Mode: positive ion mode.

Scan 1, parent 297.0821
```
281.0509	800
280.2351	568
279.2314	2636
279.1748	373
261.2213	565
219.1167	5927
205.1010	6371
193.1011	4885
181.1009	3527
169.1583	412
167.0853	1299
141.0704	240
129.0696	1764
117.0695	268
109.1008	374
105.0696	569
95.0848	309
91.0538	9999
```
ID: Low-mass fragments fit 91.0538 C7H7+. Possible markers: 91.0538 (benzyl or tropylium). Elutes at 978 s.

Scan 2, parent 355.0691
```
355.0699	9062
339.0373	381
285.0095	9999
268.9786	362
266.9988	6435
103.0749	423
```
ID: Likely siloxane background ion. Estimated probability 0.95. Elutes at 1003 s.

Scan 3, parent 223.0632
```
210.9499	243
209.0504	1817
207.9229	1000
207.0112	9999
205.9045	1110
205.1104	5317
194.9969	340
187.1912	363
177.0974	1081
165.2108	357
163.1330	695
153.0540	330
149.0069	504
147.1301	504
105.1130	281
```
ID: Likely siloxane background ion. This scan alone may not settle the call. Estimated probability 0.93. Elutes at 1005 s.

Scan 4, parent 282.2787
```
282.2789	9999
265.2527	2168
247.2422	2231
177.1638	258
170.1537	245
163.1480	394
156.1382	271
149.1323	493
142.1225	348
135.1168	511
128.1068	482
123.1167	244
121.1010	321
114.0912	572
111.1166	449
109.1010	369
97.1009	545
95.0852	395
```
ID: A weak lead: FA 18:1 amide, C18H35NO, [M+H]+. Estimated probability 0.54. Elutes at 1018 s.
Fragment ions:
282.2789: C18H36NO+ precursor
265.2527: C18H33O+ (NH3 lost)
247.2422: C18H31+ (H2O + NH3 lost)
170.1537: C10H20NO+ (C8H16 lost)
156.1382: C9H18NO+ (C9H18 lost)
149.1323: C11H17+ (C7H19NO lost)
142.1225: C8H16NO+ (C10H20 lost)
135.1168: C10H15+ (C8H21NO lost)
128.1068: C7H14NO+ (C11H22 lost)
123.1167: C9H15+ (C9H21NO lost)
121.1010: C9H13+ (C9H23NO lost)
114.0912: C6H12NO+ (C12H24 lost)
111.1166: C8H15+ (C10H21NO lost)
109.1010: C8H13+ (C10H23NO lost)
97.1009: C7H13+ (C11H23NO lost)
95.0852: C7H11+ (C11H25NO lost)

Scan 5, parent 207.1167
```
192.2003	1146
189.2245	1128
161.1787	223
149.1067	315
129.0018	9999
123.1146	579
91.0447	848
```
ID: Ion formula C16H15+; adduct and structure open. This scan alone may not settle the call. Much of the strong signal is not assigned to this ion. Elutes at 1032 s.

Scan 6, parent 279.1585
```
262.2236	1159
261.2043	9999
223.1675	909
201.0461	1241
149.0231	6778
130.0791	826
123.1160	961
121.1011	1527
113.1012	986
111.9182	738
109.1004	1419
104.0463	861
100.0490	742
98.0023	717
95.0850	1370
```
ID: C16H23O4+; most likely C16H22O4 as [M+H]+. No structure assigned. Elutes at 1044 s.

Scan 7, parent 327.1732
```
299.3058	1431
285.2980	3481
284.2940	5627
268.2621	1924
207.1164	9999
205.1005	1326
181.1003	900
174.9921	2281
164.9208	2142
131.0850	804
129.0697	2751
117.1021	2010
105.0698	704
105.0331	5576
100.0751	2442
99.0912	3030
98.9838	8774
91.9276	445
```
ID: Ion formula probably C24H23O+. Elutes at 1046 s.

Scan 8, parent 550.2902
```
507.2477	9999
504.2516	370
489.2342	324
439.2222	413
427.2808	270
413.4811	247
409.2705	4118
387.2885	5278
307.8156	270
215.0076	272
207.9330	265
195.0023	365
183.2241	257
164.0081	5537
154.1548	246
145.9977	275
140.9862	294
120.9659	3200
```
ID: C27H46NNaO7P+; most likely C27H46NO7P as [M+Na]+. No structure assigned. Likely class: Glycerophospholipids. Estimated probability 0.96. Elutes at 1048 s.
Fragment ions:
507.2477: C25H41NaO7P+ (C2H5N lost)
409.2705: C25H38NaO3+ (C2H8NO4P lost)
387.2885: C25H39O3+ (C2H7NNaO4P lost)
164.0081: C2H8NNaO4P+

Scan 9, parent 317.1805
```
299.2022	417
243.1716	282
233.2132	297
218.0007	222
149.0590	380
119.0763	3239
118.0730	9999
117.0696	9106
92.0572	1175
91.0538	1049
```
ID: Low-mass fragments fit 117.0696 C9H9+, 91.0538 C7H7+. Elutes at 1057 s.

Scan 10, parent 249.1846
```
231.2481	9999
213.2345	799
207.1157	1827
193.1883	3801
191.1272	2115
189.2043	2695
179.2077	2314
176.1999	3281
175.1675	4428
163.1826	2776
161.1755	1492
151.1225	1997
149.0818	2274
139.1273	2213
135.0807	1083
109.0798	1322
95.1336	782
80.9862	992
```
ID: Ion formula C16H25O2+; adduct and structure open. This scan alone may not settle the call. Much of the strong signal is not assigned to this ion. Elutes at 1066 s.

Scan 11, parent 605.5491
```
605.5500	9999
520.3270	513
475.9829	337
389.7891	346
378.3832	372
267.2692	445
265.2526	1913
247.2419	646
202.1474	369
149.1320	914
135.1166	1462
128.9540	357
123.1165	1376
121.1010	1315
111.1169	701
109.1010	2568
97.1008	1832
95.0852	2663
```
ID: C39H73O4+; most likely C39H74O5 as [M+H-H2O]+. No structure assigned. Likely class: Glycerolipids. Estimated probability 0.90. Elutes at 1066 s.
Fragment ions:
605.5500: C39H73O4+ precursor
265.2526: C18H33O+
247.2419: C18H31+
149.1320: C11H17+
135.1166: C10H15+
123.1165: C9H15+
121.1010: C9H13+
111.1169: C8H15+
109.1010: C8H13+
97.1008: C7H13+
95.0852: C7H11+

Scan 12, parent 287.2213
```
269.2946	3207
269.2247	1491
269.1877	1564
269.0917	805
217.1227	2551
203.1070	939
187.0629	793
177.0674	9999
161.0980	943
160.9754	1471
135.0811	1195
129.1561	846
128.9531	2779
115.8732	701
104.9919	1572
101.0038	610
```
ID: Ion formula probably C16H31O4+. This scan alone may not settle the call. Elutes at 1084 s.

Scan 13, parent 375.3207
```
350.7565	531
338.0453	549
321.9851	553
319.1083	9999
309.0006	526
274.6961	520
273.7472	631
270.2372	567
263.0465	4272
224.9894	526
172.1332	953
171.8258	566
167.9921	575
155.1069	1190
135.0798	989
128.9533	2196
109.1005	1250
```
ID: Low-mass fragments fit 172.1332 C9H18NO2+, 155.1069 C9H15O2+, 109.1005 C8H13+. Elutes at 1091 s.

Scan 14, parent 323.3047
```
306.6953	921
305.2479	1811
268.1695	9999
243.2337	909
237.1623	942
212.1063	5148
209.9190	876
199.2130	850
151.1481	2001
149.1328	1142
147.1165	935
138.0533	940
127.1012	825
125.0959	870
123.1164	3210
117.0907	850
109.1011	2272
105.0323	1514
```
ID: Ion formula probably C20H39N2O+. This scan alone may not settle the call. Elutes at 1098 s.

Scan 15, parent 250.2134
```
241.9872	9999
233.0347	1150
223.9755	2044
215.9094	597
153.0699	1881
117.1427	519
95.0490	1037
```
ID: Ion formula probably C14H29NNaO+. This ion alone may not settle the call. Much of the strong signal is not assigned to this ion. Elutes at 1106 s.

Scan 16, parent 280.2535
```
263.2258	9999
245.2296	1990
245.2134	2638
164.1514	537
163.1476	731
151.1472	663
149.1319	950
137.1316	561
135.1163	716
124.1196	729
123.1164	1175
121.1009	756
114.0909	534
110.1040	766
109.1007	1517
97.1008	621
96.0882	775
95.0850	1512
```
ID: Unknown. Elutes at 1108 s.

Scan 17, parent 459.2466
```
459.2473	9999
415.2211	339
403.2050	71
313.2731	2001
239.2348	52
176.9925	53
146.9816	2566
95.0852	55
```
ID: [M+Na]+ of C21H41O7P; a weak lead is C=COP(=O)(O)OCC(O)COC(=O)CCCCCCCCCCCCCCC or something close to it. Estimated probability 0.51. Elutes at 1129 s.
Fragment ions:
459.2473: C21H41NaO7P+ precursor
415.2211: C19H37NaO6P+ (C2H4O lost)
313.2731: C19H37O3+ (C2H4NaO4P lost)
146.9816: C2H5NaO4P+
Possible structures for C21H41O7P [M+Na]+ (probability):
C=COP(=O)(O)OCC(O)COC(=O)CCCCCCCCCCCCCCC, p=0.25
CCCCCCCCCCCCCCCC(=O)OCC(O)COP1(=O)OCCO1 (in silico), p=0.10
none of these, p=0.65

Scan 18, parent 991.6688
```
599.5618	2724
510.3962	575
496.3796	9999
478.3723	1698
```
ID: Ion formula C48H101N2O14P2+; adduct and structure open. This scan alone may not settle the call. Estimated probability 0.97. Elutes at 1131 s.

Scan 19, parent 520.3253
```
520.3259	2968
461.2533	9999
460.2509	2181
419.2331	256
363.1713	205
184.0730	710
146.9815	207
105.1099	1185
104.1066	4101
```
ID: Precursor loses C3H9N to 461.2533. Low-mass fragments fit 104.1066 C5H14NO+. Possible markers: 104.1066 (choline). Formula candidates: C29H46NO7+ (score 0.47, explains 58%). Elutes at 1150 s.

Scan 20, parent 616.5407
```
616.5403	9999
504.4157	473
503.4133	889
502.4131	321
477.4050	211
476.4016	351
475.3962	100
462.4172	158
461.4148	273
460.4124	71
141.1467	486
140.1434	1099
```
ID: Ion formula probably C36H72NO6+. The selected precursor is its M+2 isotope peak. Elutes at 1171 s.

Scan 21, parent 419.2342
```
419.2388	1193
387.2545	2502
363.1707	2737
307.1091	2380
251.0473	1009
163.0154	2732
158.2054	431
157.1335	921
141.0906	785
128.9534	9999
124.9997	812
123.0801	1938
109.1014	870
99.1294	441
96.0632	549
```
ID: C24H36O4P+; most likely C24H35O4P as [M+H]+. No structure assigned. Elutes at 1173 s.

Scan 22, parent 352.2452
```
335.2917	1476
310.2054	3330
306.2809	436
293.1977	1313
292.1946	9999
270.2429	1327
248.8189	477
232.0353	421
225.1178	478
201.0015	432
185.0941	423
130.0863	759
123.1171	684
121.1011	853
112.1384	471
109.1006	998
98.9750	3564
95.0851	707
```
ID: Low-mass fragments fit 130.0863 C6H12NO2+, 123.1171 C9H15+, 121.1011 C9H13+, 109.1006 C8H13+, 95.0851 C7H11+. Elutes at 1179 s.

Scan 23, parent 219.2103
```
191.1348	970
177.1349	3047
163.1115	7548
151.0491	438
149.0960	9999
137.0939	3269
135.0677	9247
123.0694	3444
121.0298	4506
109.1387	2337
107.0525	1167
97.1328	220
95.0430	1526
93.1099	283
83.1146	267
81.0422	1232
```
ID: Ion formula C16H27+; adduct and structure open. This scan alone may not settle the call. Much of the strong signal is not assigned to this ion. Elutes at 1184 s.

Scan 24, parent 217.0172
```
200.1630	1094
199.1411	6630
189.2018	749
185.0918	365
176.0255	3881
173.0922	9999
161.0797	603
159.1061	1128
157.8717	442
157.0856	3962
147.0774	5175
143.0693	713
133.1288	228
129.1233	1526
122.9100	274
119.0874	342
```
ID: Unknown. Elutes at 1202 s.

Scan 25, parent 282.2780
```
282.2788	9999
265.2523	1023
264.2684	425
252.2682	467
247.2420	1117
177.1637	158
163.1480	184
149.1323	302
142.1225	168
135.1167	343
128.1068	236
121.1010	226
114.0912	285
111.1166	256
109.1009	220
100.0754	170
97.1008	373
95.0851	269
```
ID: A weak lead: FA 18:1 amide, C18H35NO, [M+H]+. Estimated probability 0.55. Elutes at 1206 s.
Fragment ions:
282.2788: C18H36NO+ precursor
265.2523: C18H33O+ (NH3 lost)
264.2684: C18H34N+ (H2O lost)
252.2682: C17H34N+ (CH2O lost)
247.2420: C18H31+ (H2O + NH3 lost)
149.1323: C11H17+ (C7H19NO lost)
142.1225: C8H16NO+ (C10H20 lost)
135.1167: C10H15+ (C8H21NO lost)
128.1068: C7H14NO+ (C11H22 lost)
121.1010: C9H13+ (C9H23NO lost)
114.0912: C6H12NO+ (C12H24 lost)
111.1166: C8H15+ (C10H21NO lost)
109.1009: C8H13+ (C10H23NO lost)
100.0754: C5H10NO+ (C13H26 lost)
97.1008: C7H13+ (C11H23NO lost)
95.0851: C7H11+ (C11H25NO lost)

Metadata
Organism or sample type: Homo sapiens
Acquired on: LTQ Orbitrap Velos
Preparation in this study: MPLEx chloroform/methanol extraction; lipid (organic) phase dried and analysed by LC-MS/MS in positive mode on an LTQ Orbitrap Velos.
Time: 3 hours
Method: lipidomics, positive mode
Treatment: MERS-CoV delta35 mutant infection
Material: Calu-3 2B4 cells
Project: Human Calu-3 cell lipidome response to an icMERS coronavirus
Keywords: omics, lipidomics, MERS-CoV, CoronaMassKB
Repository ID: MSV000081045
